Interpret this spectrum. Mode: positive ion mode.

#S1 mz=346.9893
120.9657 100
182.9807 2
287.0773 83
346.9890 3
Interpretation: Reads as inorganic or metal-containing ion. This scan alone may not settle the call. tR 0.5 min.

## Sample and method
Source: Mus musculus
This injection: material: plasma; time: 24 weeks of age; strain: C57BL/6; treatment: high-fat diet plus streptozotocin, diet reversed to control
Study: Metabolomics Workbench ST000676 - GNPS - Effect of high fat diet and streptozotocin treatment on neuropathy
Tags: Metabolomics Workbench, ST000676, MS analysis
